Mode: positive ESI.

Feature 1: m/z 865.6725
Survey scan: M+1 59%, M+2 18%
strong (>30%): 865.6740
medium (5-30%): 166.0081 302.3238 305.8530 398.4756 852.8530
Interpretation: The ion is C53H94KO6+. This ion alone may not settle the call. tR 16.1 min. Collision energy 25.

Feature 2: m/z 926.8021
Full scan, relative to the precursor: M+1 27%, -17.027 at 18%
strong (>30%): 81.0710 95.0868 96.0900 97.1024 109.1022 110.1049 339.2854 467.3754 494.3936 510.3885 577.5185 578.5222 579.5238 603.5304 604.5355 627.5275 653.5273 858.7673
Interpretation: Ion formula probably C59H106NO6+. The selected precursor is its M+2 isotope peak. tR 16.4 min. Collision energy 25.

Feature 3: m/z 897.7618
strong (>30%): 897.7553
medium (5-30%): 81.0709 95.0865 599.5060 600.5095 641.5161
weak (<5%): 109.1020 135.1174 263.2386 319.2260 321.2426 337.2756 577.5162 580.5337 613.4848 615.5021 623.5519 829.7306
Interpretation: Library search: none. No confident formula. By mass alone: 135.1174 C10H15+, 109.1020 C8H13+, 95.0865 C7H11+, 81.0709 C6H9+. tR 16.1 min. Collision energy 25.

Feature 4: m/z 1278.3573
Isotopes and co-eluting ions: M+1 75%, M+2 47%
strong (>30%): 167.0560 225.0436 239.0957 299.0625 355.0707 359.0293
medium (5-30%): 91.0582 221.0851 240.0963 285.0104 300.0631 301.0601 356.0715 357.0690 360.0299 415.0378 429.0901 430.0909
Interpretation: Reads as siloxane background ion. tR 16.2 min. Collision energy 25.

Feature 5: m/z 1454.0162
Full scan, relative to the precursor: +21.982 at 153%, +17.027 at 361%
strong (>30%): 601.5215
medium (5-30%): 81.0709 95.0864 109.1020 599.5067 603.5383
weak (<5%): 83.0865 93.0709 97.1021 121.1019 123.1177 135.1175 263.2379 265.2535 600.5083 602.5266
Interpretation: The ion is C81H147O17P2+. Much of the strong signal is not assigned to this ion. tR 16.1 min. Collision energy 25.

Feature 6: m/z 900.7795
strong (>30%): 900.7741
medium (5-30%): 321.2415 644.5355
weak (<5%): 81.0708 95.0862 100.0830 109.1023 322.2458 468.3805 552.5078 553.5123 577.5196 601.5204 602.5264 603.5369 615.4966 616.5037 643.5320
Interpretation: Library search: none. No confident formula. By mass alone: 109.1023 C8H13+, 95.0862 C7H11+, 81.0708 C6H9+. tR 16.3 min. Collision energy 25.

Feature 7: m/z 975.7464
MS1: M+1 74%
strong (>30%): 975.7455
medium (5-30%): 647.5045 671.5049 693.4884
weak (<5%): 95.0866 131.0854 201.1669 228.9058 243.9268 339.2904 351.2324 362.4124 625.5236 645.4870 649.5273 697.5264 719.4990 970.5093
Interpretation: Ion formula probably C63H100NaO6+. tR 16.1 min. Collision energy 25.
Peak formulas, by exact mass: 95.0866 C7H11+ | 339.2904 C19H40NaO3+ | 351.2324 C22H32NaO2+ | 647.5045 C41H68NaO4+ | 671.5049 C43H68NaO4+ | 693.4884 C45H66NaO4+ | 697.5264 C47H69O4+ | 975.7455 precursor

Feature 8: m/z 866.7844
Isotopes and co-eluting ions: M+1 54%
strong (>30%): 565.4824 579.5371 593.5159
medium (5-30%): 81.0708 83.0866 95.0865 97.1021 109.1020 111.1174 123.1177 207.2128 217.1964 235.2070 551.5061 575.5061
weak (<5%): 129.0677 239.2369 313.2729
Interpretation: The ion is C53H104NO7+. tR 16.1 min. Collision energy 25.

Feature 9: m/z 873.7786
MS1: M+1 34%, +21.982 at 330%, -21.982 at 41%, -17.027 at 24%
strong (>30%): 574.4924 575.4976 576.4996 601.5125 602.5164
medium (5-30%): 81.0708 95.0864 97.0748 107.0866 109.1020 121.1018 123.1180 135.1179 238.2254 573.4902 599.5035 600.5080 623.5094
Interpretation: The ion is C55H102NO6+. Likely class: Glycerolipids. The selected precursor is its M+1 isotope peak. tR 16.1 min. Collision energy 25.

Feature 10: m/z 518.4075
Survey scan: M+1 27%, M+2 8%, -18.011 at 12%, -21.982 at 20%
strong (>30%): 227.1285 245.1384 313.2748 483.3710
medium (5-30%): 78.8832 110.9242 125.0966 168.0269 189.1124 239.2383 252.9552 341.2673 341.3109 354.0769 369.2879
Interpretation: Ion formula probably C28H56NO7+. tR 16.2 min. Collision energy 25.

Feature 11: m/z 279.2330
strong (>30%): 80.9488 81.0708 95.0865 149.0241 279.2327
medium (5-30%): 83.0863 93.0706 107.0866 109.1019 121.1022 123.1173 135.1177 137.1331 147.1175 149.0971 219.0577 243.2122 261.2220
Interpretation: The ion is C18H31O2+. The spectrum may be mixed. tR 16.3 min. Collision energy 25.
Peak formulas, by exact mass: 81.0708 C6H9+ | 83.0863 C6H11+ | 93.0706 C7H9+ | 95.0865 C7H11+ | 107.0866 C8H11+ | 109.1019 C8H13+ | 121.1022 C9H13+ | 123.1173 C9H15+ | 135.1177 C10H15+ | 137.1331 C10H17+ | 147.1175 C11H15+ | 149.0971 C10H13O+ | 243.2122 C18H27+ | 279.2327 precursor

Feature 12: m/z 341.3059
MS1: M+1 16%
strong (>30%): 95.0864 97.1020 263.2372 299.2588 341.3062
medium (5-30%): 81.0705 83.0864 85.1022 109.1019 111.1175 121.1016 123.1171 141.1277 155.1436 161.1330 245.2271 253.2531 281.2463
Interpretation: C21H41O3+; most likely C21H40O3 as [M+H]+. No structure assigned. tR 16.2 min. Collision energy 25.
Peak formulas, by exact mass: 81.0705 C6H9+ | 83.0864 C6H11+ | 85.1022 C6H13+ | 95.0864 C7H11+ | 97.1020 C7H13+ | 109.1019 C8H13+ | 111.1175 C8H15+ | 121.1016 C9H13+ | 123.1171 C9H15+ | 141.1277 C9H17O+ | 155.1436 C10H19O+ | 161.1330 C12H17+ | 341.3062 precursor

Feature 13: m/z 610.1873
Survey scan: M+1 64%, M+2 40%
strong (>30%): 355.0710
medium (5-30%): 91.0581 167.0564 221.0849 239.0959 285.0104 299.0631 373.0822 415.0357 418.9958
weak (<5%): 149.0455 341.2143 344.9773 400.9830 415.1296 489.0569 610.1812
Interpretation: Reads as siloxane background ion. tR 16.4 min. Collision energy 25.

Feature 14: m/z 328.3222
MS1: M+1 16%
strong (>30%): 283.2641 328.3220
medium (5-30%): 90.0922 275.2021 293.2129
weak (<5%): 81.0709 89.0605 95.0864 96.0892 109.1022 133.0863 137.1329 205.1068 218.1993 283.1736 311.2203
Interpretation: The ion is C20H42NO2+. tR 16.3 min. Collision energy 25.

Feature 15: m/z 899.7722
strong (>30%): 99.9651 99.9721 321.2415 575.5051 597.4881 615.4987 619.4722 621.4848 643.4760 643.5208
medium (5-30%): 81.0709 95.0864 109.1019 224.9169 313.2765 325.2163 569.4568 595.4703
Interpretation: Ion formula probably C55H104NaO7+. The spectrum may be mixed. tR 16.1 min. Collision energy 25.
Peak formulas, by exact mass: 81.0709 C6H9+ | 95.0864 C7H11+ | 109.1019 C8H13+ | 313.2765 C19H37O3+ | 321.2415 C18H34NaO3+ | 569.4568 C35H62NaO4+ | 575.5051 C35H68NaO4+ | 597.4881 C37H66NaO4+ | 615.4987 C37H68NaO5+

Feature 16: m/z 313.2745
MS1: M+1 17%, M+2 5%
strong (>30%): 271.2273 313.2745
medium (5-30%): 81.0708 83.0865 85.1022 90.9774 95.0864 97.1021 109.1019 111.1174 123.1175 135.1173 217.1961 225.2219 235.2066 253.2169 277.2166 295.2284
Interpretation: The ion is C19H37O3+. Possibly formed in the source. tR 16.3 min. Collision energy 25.
Peak formulas, by exact mass: 81.0708 C6H9+ | 83.0865 C6H11+ | 85.1022 C6H13+ | 95.0864 C7H11+ | 97.1021 C7H13+ | 109.1019 C8H13+ | 111.1174 C8H15+ | 123.1175 C9H15+ | 135.1173 C10H15+ | 217.1961 C16H25+ | 235.2066 C16H27O+ | 313.2745 precursor

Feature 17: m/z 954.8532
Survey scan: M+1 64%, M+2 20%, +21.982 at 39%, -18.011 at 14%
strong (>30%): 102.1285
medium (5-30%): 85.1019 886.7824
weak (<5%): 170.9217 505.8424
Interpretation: Ion formula probably C61H112NO6+. tR 16.3 min. Collision energy 25.
Peak formulas, by exact mass: 85.1019 C6H13+

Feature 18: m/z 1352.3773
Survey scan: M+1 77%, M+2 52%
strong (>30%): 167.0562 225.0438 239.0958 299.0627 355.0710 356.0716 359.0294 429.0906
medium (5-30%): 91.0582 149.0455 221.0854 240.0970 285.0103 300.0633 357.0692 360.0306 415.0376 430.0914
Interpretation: Reads as siloxane background ion. tR 16.4 min. Collision energy 25.

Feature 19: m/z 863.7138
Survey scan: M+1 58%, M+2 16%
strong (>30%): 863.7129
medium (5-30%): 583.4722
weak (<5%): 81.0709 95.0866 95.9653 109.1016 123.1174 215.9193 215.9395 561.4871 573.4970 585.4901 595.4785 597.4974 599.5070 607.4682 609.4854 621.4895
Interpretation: Ion formula probably C54H96NaO6+. tR 16.3 min. Collision energy 25.
Peak formulas, by exact mass: 81.0709 C6H9+ | 95.0866 C7H11+ | 109.1016 C8H13+ | 123.1174 C9H15+ | 583.4722 C36H64NaO4+ | 595.4785 C39H63O4+ | 621.4895 C39H66NaO4+ | 863.7129 precursor

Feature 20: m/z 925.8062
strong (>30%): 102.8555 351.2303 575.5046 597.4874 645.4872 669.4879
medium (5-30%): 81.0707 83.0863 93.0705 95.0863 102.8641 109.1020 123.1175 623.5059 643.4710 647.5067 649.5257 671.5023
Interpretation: Ion formula probably C59H106NO6+. The selected precursor is its M+1 isotope peak. The spectrum may be mixed. tR 16.2 min. Collision energy 25.

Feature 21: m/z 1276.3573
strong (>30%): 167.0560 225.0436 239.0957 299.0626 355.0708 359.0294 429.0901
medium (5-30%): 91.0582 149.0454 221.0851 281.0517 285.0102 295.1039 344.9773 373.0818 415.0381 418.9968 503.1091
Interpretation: Reads as siloxane background ion. tR 16.2 min. Collision energy 25.

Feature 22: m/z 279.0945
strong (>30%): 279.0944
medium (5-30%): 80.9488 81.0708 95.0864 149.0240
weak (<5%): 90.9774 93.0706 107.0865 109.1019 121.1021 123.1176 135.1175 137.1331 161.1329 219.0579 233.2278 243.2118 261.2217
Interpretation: Ion formula probably C18H16OP+. A better scan would help confirm this. The spectrum may be mixed. tR 16.2 min. Collision energy 25.

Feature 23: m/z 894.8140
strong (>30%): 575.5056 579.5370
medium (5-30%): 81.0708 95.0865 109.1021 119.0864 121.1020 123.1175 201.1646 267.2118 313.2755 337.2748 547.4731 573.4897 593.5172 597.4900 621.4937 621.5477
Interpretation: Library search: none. No confident formula. By mass alone: 123.1175 C9H15+, 121.1020 C9H13+, 119.0864 C9H11+, 109.1021 C8H13+, 95.0865 C7H11+, 81.0708 C6H9+. The spectrum may be mixed. tR 16.1 min. Collision energy 25.

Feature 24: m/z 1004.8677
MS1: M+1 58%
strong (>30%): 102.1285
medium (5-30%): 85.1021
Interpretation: Ion formula probably C65H114NO6+. tR 16.3 min. Collision energy 25.
Peak formulas, by exact mass: 85.1021 C6H13+ | 102.1285 C6H16N+

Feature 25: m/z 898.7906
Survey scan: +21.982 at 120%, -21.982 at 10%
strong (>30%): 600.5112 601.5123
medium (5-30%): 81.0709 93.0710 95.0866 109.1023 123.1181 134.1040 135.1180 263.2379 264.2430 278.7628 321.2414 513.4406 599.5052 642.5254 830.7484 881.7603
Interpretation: Ion formula probably C57H104NO6+. tR 16.1 min. Collision energy 25.
Peak formulas, by exact mass: 81.0709 C6H9+ | 93.0710 C7H9+ | 95.0866 C7H11+ | 109.1023 C8H13+ | 123.1181 C9H15+ | 135.1180 C10H15+ | 601.5123 C38H67NO4+• | 642.5254 C41H70O5+• | 830.7484 C56H96NO3+

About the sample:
Species: Mus musculus
Instrument: Thermo Q Exactive Plus Orbitrap
Treatment: high-fat diet
Material: liver
Method: positive mode, reversed phase C18
Genotype: wild type
Time: 16 weeks
This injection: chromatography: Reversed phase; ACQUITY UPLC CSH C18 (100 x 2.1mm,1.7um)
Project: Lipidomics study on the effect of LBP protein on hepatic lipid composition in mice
